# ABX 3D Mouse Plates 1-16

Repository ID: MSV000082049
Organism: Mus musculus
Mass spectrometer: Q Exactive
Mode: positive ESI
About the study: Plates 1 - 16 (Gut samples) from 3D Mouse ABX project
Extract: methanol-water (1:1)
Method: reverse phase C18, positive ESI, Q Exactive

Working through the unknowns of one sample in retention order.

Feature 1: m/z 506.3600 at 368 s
60.0813 53 C3H10N+
71.0734 11
81.0700 16
86.0966 163 C5H12N+
95.0858 12
104.1072 999 C5H14NO+
105.1106 34
125.0001 89 C2H6O4P+
181.0266 14
184.0737 185 C5H15NO4P+
185.0774 14
226.9402 23
506.3605 100 precursor
Result: Likely the lipid LPC O-18:2 (C26H52NO6P, [M+H]+).

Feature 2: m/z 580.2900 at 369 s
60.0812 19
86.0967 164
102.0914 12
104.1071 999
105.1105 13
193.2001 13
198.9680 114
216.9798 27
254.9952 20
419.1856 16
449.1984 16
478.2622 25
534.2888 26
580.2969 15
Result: By mass alone: 104.1071 C5H14NO+, 86.0967 C5H12N+. Often a marker: 104.1071 (choline), 86.0967 (leucine or isoleucine immonium); isomers are possible. Ranked ion formulas (unconfirmed): C28H47NNaO8S+ (87% of fragment height).

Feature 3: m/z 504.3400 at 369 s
60.0814 85 C3H10N+
62.0606 122 C2H8NO+
67.0545 58 C5H7+
81.0702 72 C6H9+
86.0967 499 C5H12N+
93.0700 47 C7H9+
95.0858 66 C7H11+
104.1072 999 C5H14NO+
125.0000 290
181.0265 139
184.0737 421
240.1001 150
363.2907 187 C23H39O3+
504.3463 611 precursor
Result: A weak lead: LPC O-16:0, C24H52NO6P, [M+Na]+. A better scan would help confirm this.

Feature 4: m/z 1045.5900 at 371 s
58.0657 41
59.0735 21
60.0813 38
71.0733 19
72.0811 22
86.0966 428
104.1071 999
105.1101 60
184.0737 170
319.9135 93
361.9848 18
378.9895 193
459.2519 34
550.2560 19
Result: By mass alone: 104.1071 C5H14NO+, 86.0966 C5H12N+. Often a marker: 104.1071 (choline); isomers are possible.

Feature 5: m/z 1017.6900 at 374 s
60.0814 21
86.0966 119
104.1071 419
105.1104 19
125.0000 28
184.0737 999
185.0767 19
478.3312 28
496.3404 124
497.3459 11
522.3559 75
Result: By mass alone: 104.1071 C5H14NO+, 86.0966 C5H12N+. Often a marker: 104.1071 (choline); isomers are possible.

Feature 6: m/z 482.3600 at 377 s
62.0606 207 C2H8NO+
69.0704 70 C5H9+
72.0811 73 C4H10N+
83.0858 67 C6H11+
86.0966 162 C5H12N+
104.1072 999 C5H14NO+
125.0001 83 C2H6O4P+
155.0105 60 C3H8O5P+
184.0737 314 C5H15NO4P+
309.2982 77
339.2904 116 C21H39O3+
340.2935 609
341.2964 178
482.3646 97 precursor
Result: A weak lead: LPC O-16:0, C24H52NO6P, [M+H]+.

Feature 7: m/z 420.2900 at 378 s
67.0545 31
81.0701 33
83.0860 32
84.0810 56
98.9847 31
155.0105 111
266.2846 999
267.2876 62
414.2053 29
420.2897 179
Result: By mass alone: 84.0810 C5H10N+. Ranked ion formulas (unconfirmed): C28H38NO2+ (66% of fragment height).

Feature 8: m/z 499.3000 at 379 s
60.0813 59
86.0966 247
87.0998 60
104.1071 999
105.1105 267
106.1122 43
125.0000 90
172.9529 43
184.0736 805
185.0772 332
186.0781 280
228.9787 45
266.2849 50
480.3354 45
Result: By mass alone: 104.1071 C5H14NO+, 86.0966 C5H12N+, 60.0813 C3H10N+. Often a marker: 104.1071 (choline); isomers are possible.

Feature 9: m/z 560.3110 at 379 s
58.0215 18
60.0812 18
86.0967 243 C5H12N+
101.0863 20
104.1072 999 C5H14NO+
115.9790 19
137.9926 20
181.9486 22
291.8687 23
350.3717 24
396.1043 34
501.2374 151 C23H43KO7P+ (loss of C3H9N)
529.7197 24
560.3102 25 precursor
Result: Likely the lipid LPC 18:1 (C26H52NO7P, [M+K]+).

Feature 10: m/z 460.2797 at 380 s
120.9663 86
145.9983 54 C2H6NNaO3P+
146.9818 31
176.9926 334 C3H7NaO5P+
195.0027 59 C3H9NaO6P+
337.2721 18
399.2283 74 C19H37NaO5P+ (loss of C2H7NO)
417.2385 999 C19H39NaO6P+ (loss of C2H5N)
418.2429 69
460.2822 106 precursor
Result: A weak lead: LPE O-16:1, C21H44NO6P, [M+Na]+.

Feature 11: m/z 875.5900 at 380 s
70.0656 123 C4H8N+
72.0812 58 C4H10N+
84.0446 84 C4H6NO+
84.0808 76 C5H10N+
86.0967 422 C5H12N+
104.1070 509 C5H14NO+
116.9243 53
263.7121 59
266.2847 999 C18H36N+
284.2947 398 C18H38NO+
420.2893 250
438.2985 798 C21H45NO6P+
593.0262 68
Result: A weak lead: LPE O-16:1, C21H44NO6P, [2M+H]+. This ion alone may not settle the call.

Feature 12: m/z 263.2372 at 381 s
67.0547 314 C5H7+
81.0702 604 C6H9+
83.0859 134 C6H11+
93.0700 164 C7H9+
95.0857 669 C7H11+
109.1014 391 C8H13+
121.1014 251 C9H13+
123.1169 182 C9H15+
133.1013 174 C10H13+
135.1170 197 C10H15+
149.1329 199 C11H17+
161.1327 156 C12H17+
245.2268 394 C18H29+ (loss of H2O)
263.2371 999 precursor
Result: Ion formula C18H31O+; adduct and structure open. Class: Fatty Acyls.

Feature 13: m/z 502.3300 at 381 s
60.0813 15
71.0734 16
86.0966 222 C5H12N+
104.1072 999 C5H14NO+
105.1106 21
146.9820 40 C2H5NaO4P+
339.2906 18
441.2386 18
443.2540 611 C21H41NaO6P+ (loss of C3H9N)
444.2577 52
459.2493 75
502.3288 122 precursor
Result: C24H50NNaO6P+; most likely C24H50NO6P as [M+Na]+. No structure assigned. Class: Glycerophospholipids.

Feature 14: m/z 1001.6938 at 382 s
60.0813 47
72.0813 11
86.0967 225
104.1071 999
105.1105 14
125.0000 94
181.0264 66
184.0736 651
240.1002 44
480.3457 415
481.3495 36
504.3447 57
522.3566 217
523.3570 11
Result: By mass alone: 104.1071 C5H14NO+, 86.0967 C5H12N+. Often a marker: 104.1071 (choline); isomers are possible.

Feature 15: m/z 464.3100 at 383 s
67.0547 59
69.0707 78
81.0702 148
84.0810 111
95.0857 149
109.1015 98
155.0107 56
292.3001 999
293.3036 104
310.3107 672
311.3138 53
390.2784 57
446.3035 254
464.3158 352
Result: By mass alone: 109.1015 C8H13+, 95.0857 C7H11+, 84.0810 C5H10N+, 81.0702 C6H9+, 69.0707 C5H9+, 67.0547 C5H7+.

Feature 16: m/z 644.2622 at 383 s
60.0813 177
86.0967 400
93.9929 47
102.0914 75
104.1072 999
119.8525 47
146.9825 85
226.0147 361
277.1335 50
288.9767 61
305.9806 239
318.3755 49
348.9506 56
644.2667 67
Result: By mass alone: 104.1072 C5H14NO+, 102.0914 C5H12NO+, 86.0967 C5H12N+, 60.0813 C3H10N+. Often a marker: 104.1072 (choline), 86.0967 (leucine or isoleucine immonium); isomers are possible.

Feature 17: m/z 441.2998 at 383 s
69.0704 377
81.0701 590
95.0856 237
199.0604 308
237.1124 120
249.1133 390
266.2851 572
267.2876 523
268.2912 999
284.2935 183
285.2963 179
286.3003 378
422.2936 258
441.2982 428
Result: Tentative composition C28H41O4+. A better scan would help confirm this. Much of the strong signal is not assigned to this ion.

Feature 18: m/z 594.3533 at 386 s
81.0704 12
86.0967 177 C5H12N+
91.0545 12
104.1072 999 C5H14NO+
105.1106 16
146.9820 233 C2H5NaO4P+
180.1022 127 C10H14NO2+
181.1057 13
301.1549 200 C13H27NaO4P+
302.1584 53
535.1995 12
535.2806 338 C27H45NaO7P+ (loss of C3H9N)
536.2853 49
594.3529 58 precursor
Result: A weak lead: LPC 22:4, C30H54NO7P, [M+Na]+.

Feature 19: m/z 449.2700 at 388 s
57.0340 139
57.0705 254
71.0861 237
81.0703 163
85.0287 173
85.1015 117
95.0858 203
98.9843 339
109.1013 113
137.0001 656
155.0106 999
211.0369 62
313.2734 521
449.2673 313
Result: By mass alone: 109.1013 C8H13+, 95.0858 C7H11+, 85.1015 C6H13+, 85.0287 C4H5O2+, 81.0703 C6H9+, 71.0861 C5H11+, 57.0705 C4H9+, 57.0340 C3H5O+.

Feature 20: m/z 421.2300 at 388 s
67.0548 34 C5H7+
72.8861 34
98.9844 276
104.1074 58
134.8538 33
146.9820 483 C2H5NaO4P+
155.0107 223
203.0451 65 C6H13NaO4P+
221.0558 146 C6H15NaO5P+
311.0265 34
321.1450 385 C12H27NaO6P+
369.1969 48
378.8083 36
421.2343 999 precursor
Result: Likely Tri(butoxyethyl)phosphate, CCCCOCCOP(=O)(OCCOCCCC)OCCOCCCC (C18H39O7P, [M+Na]+). Class: Organic phosphoric acids and derivatives.
Structure candidates for C18H39O7P [M+Na]+, most likely first: 0.83 Tri(butoxyethyl)phosphate, CCCCOCCOP(=O)(OCCOCCCC)OCCOCCCC; 0.03 tris[2-(2-methylpropoxy)ethyl] phosphate, CC(C)COCCOP(=O)(OCCOCC(C)C)OCCOCC(C)C; 0.14 something else

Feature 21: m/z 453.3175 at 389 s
60.0216 21
62.0605 41
67.0545 19 C5H7+
71.0858 25 C5H11+
75.8983 19
95.0862 26 C7H11+
104.1073 26
115.0367 308 C3H8NaO3+
283.8398 23
313.2737 242 C19H37O3+
361.2714 26 C21H38NaO3+ (loss of C3H8O3)
453.3199 999 precursor
Result: C24H46NaO6+; most likely C24H46O6 as [M+Na]+. No structure assigned.

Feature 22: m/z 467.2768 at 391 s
57.0704 388 C4H9+
62.0605 368
71.0859 365 C5H11+
81.0703 289 C6H9+
85.1014 255 C6H13+
95.0858 269 C7H11+
98.9844 368 H4O4P+
104.1072 231
155.0107 825 C3H8O5P+
292.2997 277
293.3036 262
294.3069 462
312.3167 364
313.2739 999 C19H37O3+
Result: Tentative composition C22H44O8P+. A better scan would help confirm this.

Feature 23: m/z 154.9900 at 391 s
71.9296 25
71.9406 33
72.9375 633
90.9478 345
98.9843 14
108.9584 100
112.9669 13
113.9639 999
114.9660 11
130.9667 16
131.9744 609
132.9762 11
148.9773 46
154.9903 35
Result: Reads as inorganic or metal-containing ion.

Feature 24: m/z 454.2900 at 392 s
57.0339 82 C3H5O+
57.0704 91 C4H9+
62.0605 273 C2H8NO+
71.0859 132 C5H11+
81.0702 94 C6H9+
86.0968 101 C5H12N+
95.0854 73 C7H11+
104.1082 85 C5H14NO+
115.0366 354
155.0108 148 C3H8O5P+
281.3025 103
313.2739 999 C19H37O3+
314.2772 105
392.8193 72
Result: Likely the lipid LPE 16:0 (C21H44NO7P, [M+H]+).

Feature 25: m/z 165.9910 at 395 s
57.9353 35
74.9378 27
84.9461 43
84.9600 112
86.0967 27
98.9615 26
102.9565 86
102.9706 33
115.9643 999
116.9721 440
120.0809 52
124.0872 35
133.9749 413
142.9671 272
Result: Reads as inorganic or metal-containing ion.

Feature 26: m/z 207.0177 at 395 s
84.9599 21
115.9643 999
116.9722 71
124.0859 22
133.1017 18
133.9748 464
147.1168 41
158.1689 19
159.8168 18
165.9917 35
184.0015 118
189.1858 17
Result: Reads as inorganic or metal-containing ion.

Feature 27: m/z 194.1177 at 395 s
58.0657 173 C3H8N+
98.0806 10
107.0496 17
111.9685 15
130.9669 10
133.1022 9
135.0443 606 C8H7O2+ (loss of C3H9N)
136.0481 12
148.9775 34
188.9244 18
189.0419 12
194.1179 999 precursor
Result: [M]+ of C11H16NO2; best candidate, uncertain: (4-carboxyphenyl)methyl-trimethylazanium, C[N+](C)(C)Cc1ccc(C(=O)O)cc1.
Structure candidates for C11H16NO2 [M]+, most likely first: 0.58 (4-carboxyphenyl)methyl-trimethylazanium, C[N+](C)(C)Cc1ccc(C(=O)O)cc1; 0.06 (3-carboxyphenyl)methyl-trimethylazanium, C[N+](C)(C)Cc1cccc(C(=O)O)c1; 0.36 something else

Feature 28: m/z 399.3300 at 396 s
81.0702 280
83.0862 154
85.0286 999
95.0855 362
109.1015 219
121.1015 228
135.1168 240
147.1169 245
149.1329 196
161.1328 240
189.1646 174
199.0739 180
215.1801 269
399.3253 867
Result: By mass alone: 161.1328 C12H17+, 149.1329 C11H17+, 147.1169 C11H15+, 135.1168 C10H15+, 121.1015 C9H13+, 109.1015 C8H13+, 95.0855 C7H11+, 85.0286 C4H5O2+, 83.0862 C6H11+, 81.0702 C6H9+.

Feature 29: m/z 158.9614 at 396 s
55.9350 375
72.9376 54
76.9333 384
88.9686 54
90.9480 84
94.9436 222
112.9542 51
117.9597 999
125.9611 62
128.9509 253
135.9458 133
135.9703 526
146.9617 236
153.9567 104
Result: Reads as inorganic or metal-containing ion.
